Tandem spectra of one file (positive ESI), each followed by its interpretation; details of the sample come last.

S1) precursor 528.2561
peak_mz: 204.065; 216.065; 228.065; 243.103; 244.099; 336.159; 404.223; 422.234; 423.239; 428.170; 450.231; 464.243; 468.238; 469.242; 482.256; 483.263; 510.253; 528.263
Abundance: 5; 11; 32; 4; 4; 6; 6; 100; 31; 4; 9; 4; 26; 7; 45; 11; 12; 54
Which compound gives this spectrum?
Ion formula probably C29H38NO8+. Estimated probability 0.62. Retention 3.5 min.

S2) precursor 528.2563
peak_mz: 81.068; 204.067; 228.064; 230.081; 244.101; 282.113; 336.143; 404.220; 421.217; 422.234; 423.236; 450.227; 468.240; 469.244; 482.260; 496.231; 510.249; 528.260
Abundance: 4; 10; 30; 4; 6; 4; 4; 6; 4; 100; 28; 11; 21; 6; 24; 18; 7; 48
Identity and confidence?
Fragments: 422.234 C26H32NO4+, 228.064 C13H10NO3+. Ion formula probably C29H38NO8+. Estimated probability 0.62. Retention 3.5 min.

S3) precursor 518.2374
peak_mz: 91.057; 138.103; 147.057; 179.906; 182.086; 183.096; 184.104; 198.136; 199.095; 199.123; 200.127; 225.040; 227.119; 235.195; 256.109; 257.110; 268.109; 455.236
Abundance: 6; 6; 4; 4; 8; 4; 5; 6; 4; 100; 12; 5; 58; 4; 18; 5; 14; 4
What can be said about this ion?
Fragments: 256.109 C14H14N3O2+, 227.119 C14H15N2O+, 199.123 C13H15N2+, 198.136 C8H16N5O+, 147.057 C8H7N2O+, 138.103 C7H12N3+. Ion formula probably C28H32N5O5+. Estimated probability 0.70. Retention 3.2 min.
Structure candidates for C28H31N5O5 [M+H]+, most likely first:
  CC(C)C1(O)NC(=O)C(CC2(O)c3ccccc3N3C(=O)C(C)(C)N(C)C32)n2c1nc1ccccc1c2=O (in silico) (0.11)
  none of these (0.89)

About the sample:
MS platform: Maxis II HD Bruker q-TOF
Sample: run type: standard; material: 2,4,6-trihydroxy-2-[(4-hydroxyphenyl)methyl]-1-benzofuran-3-one
Title: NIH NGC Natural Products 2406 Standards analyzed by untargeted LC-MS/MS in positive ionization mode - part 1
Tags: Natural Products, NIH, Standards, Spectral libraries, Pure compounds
